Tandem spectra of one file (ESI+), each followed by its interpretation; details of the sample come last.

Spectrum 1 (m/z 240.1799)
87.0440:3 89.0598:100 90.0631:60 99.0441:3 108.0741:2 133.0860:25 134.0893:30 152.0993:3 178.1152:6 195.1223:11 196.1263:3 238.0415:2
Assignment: Tentative composition C10H26NO5+. This scan alone may not settle the call. It comes off at 3.2 min.

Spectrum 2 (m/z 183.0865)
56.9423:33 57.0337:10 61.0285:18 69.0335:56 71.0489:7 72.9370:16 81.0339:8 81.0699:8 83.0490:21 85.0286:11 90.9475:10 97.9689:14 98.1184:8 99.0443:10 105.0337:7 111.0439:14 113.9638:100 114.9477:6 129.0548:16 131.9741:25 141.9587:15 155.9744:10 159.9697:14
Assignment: The ion is C6H15O6+. Much of the strong signal is not assigned to this ion. It comes off at 1.1 min.

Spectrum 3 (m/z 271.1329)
80.1147:6 81.1108:6 101.1117:7 114.0679:7 181.1265:7 201.0923:12 210.1041:8[C15H14O+•] 225.1268:18[C16H17O+ (CH2O2 lost)] 229.0865:9[C14H13O3+ (C3H6 lost)] 253.1215:31[C17H17O2+ (H2O lost)] 271.1328:100[C17H19O3+ precursor]
Assignment: Ion C17H19O3+, likely [M+H]+ of C17H18O3; structure open. It comes off at 6.7 min.
Possible structures for C17H18O3 [M+H]+ (probability): Neocryptotanshinone II, CC1=C(O)C(=O)c2c(ccc3c2CCCC3(C)C)C1=O (9%) | CC1=C(O)C(=O)c2ccc3c(c2C1=O)CCCC3(C)C (6%) | none of these (85%)

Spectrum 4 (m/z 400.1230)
62.0068:3 98.1236:3 109.0284:5[C6H5O2+] 124.8869:4 141.0697:13[C11H9+] 153.0000:9[C7H5O2S+] 169.0641:5[C12H9O+] 181.0655:7[C13H9O+] 184.9141:4 197.0589:8[C13H9O2+] 202.0789:5 211.7645:4 257.0956:5[C19H13O+] 261.0210:51[C13H9O4S+] 273.0900:12[C19H13O2+] 280.3145:4 355.0221:7 355.0629:100[C19H15O5S+ (C2H7N lost)]
Assignment: Tentative composition C21H22NO5S+. It comes off at 4.4 min.

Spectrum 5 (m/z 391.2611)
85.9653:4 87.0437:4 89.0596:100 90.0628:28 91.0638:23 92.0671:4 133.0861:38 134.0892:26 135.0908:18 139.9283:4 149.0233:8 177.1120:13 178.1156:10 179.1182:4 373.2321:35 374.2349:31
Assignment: Mass differences fit NH3 to 374.2349. Fragments with one fitting formula: 133.0861 C6H13O3+, 89.0596 C4H9O2+. It comes off at 3.8 min.

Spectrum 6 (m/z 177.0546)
91.0542:3 94.8998:10 121.0284:11[C7H5O2+ (C3H4O lost)] 121.0395:4 134.1655:2 135.9259:17 149.0233:100[C8H5O3+ (C2H4 lost)] 153.9367:20
Assignment: [M+H-H2O]+ of C10H10O4; best candidate, uncertain: Monoethyl phthalate, CCOC(=O)c1ccccc1C(=O)O. It comes off at 6.2 min.
Possible structures for C10H10O4 [M+H-H2O]+ (probability): Monoethyl phthalate, CCOC(=O)c1ccccc1C(=O)O (63%) | none of these (37%)

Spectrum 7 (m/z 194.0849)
58.0653:28[C3H8N+] 72.0444:75[C3H6NO+] 88.0216:13[C3H6NS+] 104.0702:12[C4H10NO2+ (C3H6OS lost)] 106.0320:21[C3H8NOS+ (C4H8O2 lost)] 107.0491:16[C7H7O+ (H9NO2S lost)] 113.0228:7 132.0479:73[C5H10NOS+ (C2H6O2 lost)] 135.0440:100 166.1072:13 176.0760:6 176.0906:34
Assignment: Ion C7H16NO3S+, likely [M+H]+ of C7H15NO3S; structure open. It comes off at 4.0 min.
Possible structures for C7H15NO3S [M+H]+ (probability): CN(C)C(=S)OCCOCCO (in silico) (10%) | CC(OCCO)SC(=O)N(C)C (in silico) (3%) | none of these (87%)

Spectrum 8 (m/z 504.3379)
54.0016:3 87.0442:4[C4H7O2+] 89.0597:100[C4H9O2+] 89.9668:3 102.9717:4 133.0859:71[C6H13O3+] 166.8696:4 175.0967:4 177.1121:42[C8H17O4+] 221.1383:7[C10H21O5+] 415.2524:5[C18H39O10+ (C4H11NO lost)] 459.2801:59[C20H43O11+ (C2H7N lost)] 495.2632:4 504.3374:33[C22H50NO11+ precursor]
Assignment: [M+NH4]+ of C22H46O11; best candidate, uncertain: CCOCCOCCOCCOCCOCCOCCOCCOCCOCCOCCO. Likely class: Organooxygen compounds. It comes off at 4.1 min.
Possible structures for C22H46O11 [M+NH4]+ (probability): CCOCCOCCOCCOCCOCCOCCOCCOCCOCCOCCO (63%) | OCCOCCOCCOCCOCCCCOCCOCCOCCOCCOCCO (3%) | none of these (34%)

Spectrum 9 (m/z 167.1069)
60.8873:4 61.0796:5 79.0543:8[C6H7+ (C4H8O2 lost)] 84.9597:20 93.0697:32[C7H9+ (C3H6O2 lost)] 121.1011:44[C9H13+ (CH2O2 lost)] 131.0858:36[C10H11+ (2 H2O lost)] 149.0960:95[C10H13O+ (H2O lost)] 167.1068:100[C10H15O2+ precursor]
Assignment: Tentative composition C10H15O2+. This spectrum alone may not be enough to confirm it. It comes off at 5.6 min.

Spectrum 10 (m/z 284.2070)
73.0283:2 89.0597:41[C4H9O2+] 99.0443:12[C5H7O2+] 117.0546:9[C5H9O3+] 133.0860:32[C6H13O3+] 151.0963:3 177.1122:5 239.1488:100[C10H23O6+ (C2H7N lost)] 267.1440:3 284.2074:4[C12H30NO6+ precursor]
Assignment: [M+NH4]+ of C12H26O6; best candidate, uncertain: 3,6,9,12,15-Pentaoxaheptadecan-1-ol, CCOCCOCCOCCOCCOCCO. Likely class: Organooxygen compounds. It comes off at 3.3 min.
Possible structures for C12H26O6 [M+NH4]+ (probability): 3,6,9,12,15-Pentaoxaheptadecan-1-ol, CCOCCOCCOCCOCCOCCO (53%) | none of these (47%)

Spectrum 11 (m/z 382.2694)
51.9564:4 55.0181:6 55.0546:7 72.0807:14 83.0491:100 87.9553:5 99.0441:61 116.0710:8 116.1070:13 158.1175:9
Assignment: Fragments with one fitting formula: 158.1175 C8H16NO2+, 116.1070 C6H14NO+, 116.0710 C5H10NO2+, 99.0441 C5H7O2+, 83.0491 C5H7O+, 72.0807 C4H10N+, 55.0546 C4H7+, 55.0181 C3H3O+. Candidate ion formulas, none certain: C20H36N3O4+ (89% of fragment height). It comes off at 4.6 min.

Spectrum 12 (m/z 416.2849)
87.0440:3 89.0596:97[C4H9O2+] 99.0438:6[C5H7O2+] 133.0859:83[C6H13O3+] 177.1121:41[C8H17O4+] 221.1380:12[C10H21O5+] 239.1486:4 283.1738:7 327.2012:6[C14H31O8+ (C4H11NO lost)] 353.2139:3 371.2270:100[C16H35O9+ (C2H7N lost)] 416.2844:29[C18H42NO9+ precursor]
Assignment: Ion C18H42NO9+, likely [M+NH4]+ of C18H38O9; structure open. Likely class: Organooxygen compounds. It comes off at 3.8 min.
Possible structures for C18H38O9 [M+NH4]+ (probability): 3,6,9,12,15,18,21,24-octaoxahexacosan-1-ol, CCOCCOCCOCCOCCOCCOCCOCCOCCO (41%) | none of these (59%)

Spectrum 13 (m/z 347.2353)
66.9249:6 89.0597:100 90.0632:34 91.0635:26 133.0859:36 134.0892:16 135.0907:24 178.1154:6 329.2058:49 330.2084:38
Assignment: Mass differences fit NH3 to 330.2084. Fragments with one fitting formula: 133.0859 C6H13O3+, 89.0597 C4H9O2+. It comes off at 3.7 min.

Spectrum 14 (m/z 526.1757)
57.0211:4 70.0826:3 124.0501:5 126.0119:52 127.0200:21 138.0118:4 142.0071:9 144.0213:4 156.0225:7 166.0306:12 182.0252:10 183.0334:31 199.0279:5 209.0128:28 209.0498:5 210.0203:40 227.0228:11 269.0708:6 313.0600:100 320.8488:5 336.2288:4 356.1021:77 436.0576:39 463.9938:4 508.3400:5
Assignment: Fragments with one fitting formula: 124.0501 C5H6N3O+. Candidate ion formulas, none certain: C25H28N5O6S+ (85% of fragment height). It comes off at 3.4 min.

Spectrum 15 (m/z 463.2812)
69.0335:4[C4H5O+] 86.0256:4 107.0853:13[C8H11+] 108.0889:6 114.0130:5 119.0855:100[C9H11+] 120.0889:49 121.0922:7 135.0803:18[C9H11O+] 136.0839:9 202.0381:6 363.2421:5[C24H31N2O+] 394.9870:5
Assignment: Tentative composition C25H39N2O6+. This ion alone may not settle the call. It comes off at 6.7 min.

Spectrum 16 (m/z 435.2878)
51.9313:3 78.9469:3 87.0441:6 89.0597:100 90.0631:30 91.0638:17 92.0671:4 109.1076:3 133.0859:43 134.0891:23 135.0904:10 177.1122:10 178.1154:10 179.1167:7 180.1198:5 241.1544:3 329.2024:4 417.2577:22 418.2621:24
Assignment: Mass differences fit NH3 to 418.2621. Fragments with one fitting formula: 133.0859 C6H13O3+, 89.0597 C4H9O2+, 87.0441 C4H7O2+. Candidate ion formulas, none certain: C22H44O6P+ (33% of fragment height). It comes off at 4.0 min.

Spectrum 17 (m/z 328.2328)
89.0597:50[C4H9O2+] 99.0442:6[C5H7O2+] 133.0862:31[C6H13O3+] 150.1286:5[C10H16N+] 177.1121:14[C8H17O4+] 235.8071:5 247.1790:4 283.1750:100[C12H27O7+ (C2H7N lost)] 328.2314:10[C14H34NO7+ precursor]
Assignment: [M+NH4]+ of C14H30O7; best candidate, uncertain: CCOCCOCCOCCOCCOCCOCCO. Likely class: Organooxygen compounds. It comes off at 3.5 min.
Possible structures for C14H30O7 [M+NH4]+ (probability): CCOCCOCCOCCOCCOCCOCCO (62%) | none of these (38%)

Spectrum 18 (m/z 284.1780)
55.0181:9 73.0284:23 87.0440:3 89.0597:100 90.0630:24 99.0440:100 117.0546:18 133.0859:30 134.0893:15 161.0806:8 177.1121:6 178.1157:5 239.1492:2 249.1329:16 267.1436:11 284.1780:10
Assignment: [M+H]+ of C12H26O7; best candidate, uncertain: Hexaethylene glycol, OCCOCCOCCOCCOCCOCCO. The selected precursor is its M+1 isotope peak. It comes off at 3.5 min.

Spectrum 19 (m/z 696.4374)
64.0092:4 73.0286:4[C3H5O2+] 87.0439:18[C4H7O2+] 89.0596:100[C4H9O2+] 108.8986:4 133.0859:67[C6H13O3+] 177.1120:23[C8H17O4+] 298.0551:4[C12H12NO8+] 570.5011:5 585.9828:5 607.5420:5 679.4154:8
Assignment: Likely HO-PEG15-OH, OCCOCCOCCOCCOCCOCCOCCOCCOCCOCCOCCOCCOCCOCCOCCO (C30H62O16, [M+NH4]+). Likely class: Organooxygen compounds. It comes off at 4.5 min.
Possible structures for C30H62O16 [M+NH4]+ (probability): HO-PEG15-OH, OCCOCCOCCOCCOCCOCCOCCOCCOCCOCCOCCOCCOCCOCCOCCO (87%) | none of these (13%)

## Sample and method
Organism or sample type: Homo sapiens
MS platform: Q Exactive
Clinical group: cystic fibrosis
Study: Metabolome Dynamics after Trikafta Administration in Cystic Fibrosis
Tags: Cystic fibrosis, TRIKAFTA
Accession: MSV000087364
